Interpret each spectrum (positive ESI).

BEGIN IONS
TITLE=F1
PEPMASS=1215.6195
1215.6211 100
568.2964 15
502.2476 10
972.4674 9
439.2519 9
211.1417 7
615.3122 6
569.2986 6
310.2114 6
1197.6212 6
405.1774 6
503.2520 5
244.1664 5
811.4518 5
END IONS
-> No formula scored well. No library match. RT 3.9 min.

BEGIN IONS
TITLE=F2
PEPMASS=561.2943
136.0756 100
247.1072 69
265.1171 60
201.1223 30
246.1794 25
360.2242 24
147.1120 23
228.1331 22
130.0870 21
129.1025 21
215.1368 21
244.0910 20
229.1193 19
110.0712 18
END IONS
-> Best ion formula, uncertain: C28H41N4O8+. This ion alone may not settle the call. Confidence 0.58. RT 4.0 min.
Assigned peaks: 110.0712: C5H8N3+; 130.0870: C6H12NO2+; 136.0756: C8H10NO+; 147.1120: C6H15N2O2+; 201.1223: C9H17N2O3+; 228.1331: C10H18N3O3+; 229.1193: C10H17N2O4+; 244.0910: C9H14N3O5+; 246.1794: C11H24N3O3+; 247.1072: C13H15N2O3+; 265.1171: C13H17N2O4+

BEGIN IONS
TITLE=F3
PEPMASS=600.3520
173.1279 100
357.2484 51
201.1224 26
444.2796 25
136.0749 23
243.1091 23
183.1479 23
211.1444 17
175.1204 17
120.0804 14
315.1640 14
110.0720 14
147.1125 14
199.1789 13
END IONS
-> No formula scored well. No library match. RT 4.1 min.

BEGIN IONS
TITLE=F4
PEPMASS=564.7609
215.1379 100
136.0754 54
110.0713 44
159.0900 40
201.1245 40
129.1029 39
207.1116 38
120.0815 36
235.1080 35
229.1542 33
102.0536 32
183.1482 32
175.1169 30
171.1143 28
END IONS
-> Low-mass fragments fit 102.0536 C4H8NO2+. No formula scored well. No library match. RT 4.1 min.

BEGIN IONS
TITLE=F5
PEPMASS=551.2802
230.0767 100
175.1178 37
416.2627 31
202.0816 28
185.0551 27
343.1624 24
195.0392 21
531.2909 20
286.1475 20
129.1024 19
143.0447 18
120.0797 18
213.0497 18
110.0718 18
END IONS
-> No formula scored well. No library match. RT 4.2 min.

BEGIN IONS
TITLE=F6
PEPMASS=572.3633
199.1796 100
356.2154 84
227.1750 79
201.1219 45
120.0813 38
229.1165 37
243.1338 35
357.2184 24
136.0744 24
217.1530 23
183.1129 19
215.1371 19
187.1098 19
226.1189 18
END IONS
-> No formula scored well. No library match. RT 4.2 min.

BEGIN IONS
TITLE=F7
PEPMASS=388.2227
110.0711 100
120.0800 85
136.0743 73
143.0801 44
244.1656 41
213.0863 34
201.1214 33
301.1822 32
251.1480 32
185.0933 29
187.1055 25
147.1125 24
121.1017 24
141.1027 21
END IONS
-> Low-mass fragments fit 121.1017 C9H13+. No formula scored well. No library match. RT 4.2 min.

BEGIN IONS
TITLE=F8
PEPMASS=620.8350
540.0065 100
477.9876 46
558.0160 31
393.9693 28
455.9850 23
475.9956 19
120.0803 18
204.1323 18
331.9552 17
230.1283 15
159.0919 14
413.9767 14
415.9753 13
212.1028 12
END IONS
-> Likely inorganic or metal-containing ion. A better scan would help confirm this. Confidence 0.78. RT 4.3 min.

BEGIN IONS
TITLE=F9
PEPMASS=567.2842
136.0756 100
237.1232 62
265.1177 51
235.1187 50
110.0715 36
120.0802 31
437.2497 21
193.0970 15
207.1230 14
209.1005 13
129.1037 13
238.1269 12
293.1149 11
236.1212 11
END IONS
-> No formula scored well. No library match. RT 4.3 min.

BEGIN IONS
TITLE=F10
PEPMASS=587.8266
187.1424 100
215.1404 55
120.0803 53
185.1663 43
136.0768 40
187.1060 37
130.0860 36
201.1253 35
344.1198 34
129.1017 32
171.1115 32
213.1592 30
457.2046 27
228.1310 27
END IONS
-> No formula scored well. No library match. RT 4.4 min.

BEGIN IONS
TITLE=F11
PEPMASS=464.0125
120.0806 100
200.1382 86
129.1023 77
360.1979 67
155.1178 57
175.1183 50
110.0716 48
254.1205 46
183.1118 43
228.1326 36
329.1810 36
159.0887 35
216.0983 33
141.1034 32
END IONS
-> Low-mass fragments fit 141.1034 C7H13N2O+. No formula scored well. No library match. RT 4.5 min.

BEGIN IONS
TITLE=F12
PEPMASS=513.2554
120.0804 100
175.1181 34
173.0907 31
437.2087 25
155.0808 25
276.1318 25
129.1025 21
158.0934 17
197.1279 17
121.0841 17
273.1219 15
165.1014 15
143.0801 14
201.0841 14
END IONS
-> No formula scored well. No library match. RT 4.5 min.

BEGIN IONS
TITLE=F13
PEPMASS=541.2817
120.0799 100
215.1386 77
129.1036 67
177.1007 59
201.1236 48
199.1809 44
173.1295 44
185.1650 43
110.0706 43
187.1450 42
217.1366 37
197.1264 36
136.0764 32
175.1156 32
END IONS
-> No formula scored well. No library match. RT 4.6 min.

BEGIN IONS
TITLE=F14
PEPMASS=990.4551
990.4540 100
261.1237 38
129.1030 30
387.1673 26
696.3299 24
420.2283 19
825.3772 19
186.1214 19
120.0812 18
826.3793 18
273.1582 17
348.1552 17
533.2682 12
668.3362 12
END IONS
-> Best ion formula, uncertain: C48H64N9O14+. Confidence 0.67. RT 4.7 min.
Assigned peaks: 261.1237: C14H17N2O3+; 990.4540: C48H64N9O14+ precursor

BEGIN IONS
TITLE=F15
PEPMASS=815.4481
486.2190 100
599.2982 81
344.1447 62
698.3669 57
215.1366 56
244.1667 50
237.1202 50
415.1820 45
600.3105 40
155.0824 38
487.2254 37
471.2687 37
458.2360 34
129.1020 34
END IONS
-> No formula scored well. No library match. RT 4.8 min.

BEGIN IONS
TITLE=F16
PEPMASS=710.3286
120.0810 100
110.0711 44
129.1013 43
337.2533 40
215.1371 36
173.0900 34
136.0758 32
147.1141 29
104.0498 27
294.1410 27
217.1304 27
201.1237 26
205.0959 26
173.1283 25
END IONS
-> Low-mass fragments fit 104.0498 C7H6N+. No formula scored well. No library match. RT 5.0 min.

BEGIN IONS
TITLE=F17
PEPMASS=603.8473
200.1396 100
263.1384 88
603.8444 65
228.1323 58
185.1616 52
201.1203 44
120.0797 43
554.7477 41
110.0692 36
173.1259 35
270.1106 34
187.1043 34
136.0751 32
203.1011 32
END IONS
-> No formula scored well. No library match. RT 5.0 min.

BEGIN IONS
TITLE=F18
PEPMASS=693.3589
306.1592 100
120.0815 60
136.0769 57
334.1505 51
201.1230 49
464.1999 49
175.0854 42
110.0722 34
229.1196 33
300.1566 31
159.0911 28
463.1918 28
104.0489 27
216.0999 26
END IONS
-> No formula scored well. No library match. RT 5.3 min.

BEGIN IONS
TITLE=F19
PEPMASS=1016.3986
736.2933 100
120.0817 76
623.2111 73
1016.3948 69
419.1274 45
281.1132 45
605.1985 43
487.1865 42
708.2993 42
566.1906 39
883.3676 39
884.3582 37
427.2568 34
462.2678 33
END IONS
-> Losses from the precursor: C5H8O4 to 884.3582. No formula scored well. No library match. RT 5.4 min.

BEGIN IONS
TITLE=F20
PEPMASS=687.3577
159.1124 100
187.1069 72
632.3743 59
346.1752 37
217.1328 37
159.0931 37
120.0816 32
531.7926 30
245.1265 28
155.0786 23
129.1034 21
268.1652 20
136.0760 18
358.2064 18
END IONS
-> No formula scored well. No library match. RT 5.5 min.

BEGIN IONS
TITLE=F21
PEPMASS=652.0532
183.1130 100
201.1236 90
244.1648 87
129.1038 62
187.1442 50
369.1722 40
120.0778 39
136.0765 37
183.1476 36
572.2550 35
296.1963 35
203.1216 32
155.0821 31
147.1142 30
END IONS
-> No formula scored well. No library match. RT 5.6 min.

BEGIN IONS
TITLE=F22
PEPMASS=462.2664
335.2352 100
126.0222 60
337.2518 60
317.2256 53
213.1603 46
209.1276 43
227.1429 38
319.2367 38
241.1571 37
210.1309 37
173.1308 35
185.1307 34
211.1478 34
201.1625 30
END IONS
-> Best ion formula, uncertain: C26H40NO4S+. Confidence 0.79. RT 5.7 min.
Assigned peaks: 126.0222: C2H8NO3S+; 173.1308: C13H17+; 185.1307: C14H17+; 201.1625: C15H21+; 210.1309: C12H20NS+; 211.1478: C16H19+; 227.1429: C16H19O+; 241.1571: C17H21O+; 317.2256: C24H29+; 335.2352: C24H31O+; 337.2518: C24H33O+

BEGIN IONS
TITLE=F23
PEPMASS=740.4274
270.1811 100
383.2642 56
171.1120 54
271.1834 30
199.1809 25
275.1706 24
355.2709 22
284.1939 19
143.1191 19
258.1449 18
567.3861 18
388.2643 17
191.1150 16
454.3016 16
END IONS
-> Low-mass fragments fit 143.1191 C7H15N2O+. No formula scored well. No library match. RT 5.8 min.

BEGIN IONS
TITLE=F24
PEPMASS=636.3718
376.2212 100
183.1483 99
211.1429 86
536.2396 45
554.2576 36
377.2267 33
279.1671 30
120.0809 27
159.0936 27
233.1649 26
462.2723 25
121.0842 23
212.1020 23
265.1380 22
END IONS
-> No formula scored well. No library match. RT 5.8 min.

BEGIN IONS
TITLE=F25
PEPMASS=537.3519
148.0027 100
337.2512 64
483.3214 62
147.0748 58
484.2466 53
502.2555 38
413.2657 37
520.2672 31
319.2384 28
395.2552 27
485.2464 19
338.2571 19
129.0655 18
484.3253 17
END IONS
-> [M+H]+ of C29H48N2O7; probably Gln-CA, CC(CCC(=O)NC(CCC(N)=O)C(=O)O)C1CCC2C3C(O)CC4CC(O)CCC4(C)C3CC(O)C12C or a near isomer. Likely class: Steroids and steroid derivatives. Confidence 0.83. RT 5.9 min.
Assigned peaks: 129.0655: C5H9N2O2+; 319.2384: C19H31N2O2+; 337.2512: C19H33N2O3+; 483.3214: C29H43N2O4+
Ranked candidates for C29H48N2O7 [M+H]+: 0.21 Gln-CA, CC(CCC(=O)NC(CCC(N)=O)C(=O)O)C1CCC2C3C(O)CC4CC(O)CCC4(C)C3CC(O)C12C; 0.79 other

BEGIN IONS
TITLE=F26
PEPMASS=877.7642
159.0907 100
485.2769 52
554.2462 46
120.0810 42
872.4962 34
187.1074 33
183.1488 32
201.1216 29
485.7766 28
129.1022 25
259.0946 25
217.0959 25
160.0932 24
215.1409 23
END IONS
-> No formula scored well. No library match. RT 6.1 min.

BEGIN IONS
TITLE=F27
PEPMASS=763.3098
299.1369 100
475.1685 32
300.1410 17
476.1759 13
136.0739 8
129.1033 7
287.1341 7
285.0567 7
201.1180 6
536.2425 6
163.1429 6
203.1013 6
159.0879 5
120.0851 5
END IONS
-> Ion C39H45N4O12+, likely [M+H]+ of C39H44N4O12; structure open. The selected precursor is its M+2 isotope peak. Confidence 0.77. RT 7.3 min.

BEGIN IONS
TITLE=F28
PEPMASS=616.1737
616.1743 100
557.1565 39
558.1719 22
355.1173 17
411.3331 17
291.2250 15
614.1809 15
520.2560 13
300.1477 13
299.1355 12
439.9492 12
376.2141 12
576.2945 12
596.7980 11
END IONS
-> No formula scored well. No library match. RT 7.3 min.

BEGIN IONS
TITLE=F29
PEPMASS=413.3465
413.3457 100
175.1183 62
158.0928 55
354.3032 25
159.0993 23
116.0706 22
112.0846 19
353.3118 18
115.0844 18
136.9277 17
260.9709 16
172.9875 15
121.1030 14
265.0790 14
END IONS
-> [M+H]+ of C22H44N4O3; probably C16:0 N-Acyl Arginine, CCCCCCCCCCCCCCCC(=O)NC(CCCN=C(N)N)C(=O)O or a near isomer. RT 8.4 min.

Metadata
Organism: Mus musculus
Mass spectrometer: maXis
Preparation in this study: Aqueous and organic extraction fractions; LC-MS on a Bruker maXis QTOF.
Extract: aqueous
Data set: Mouse dataset
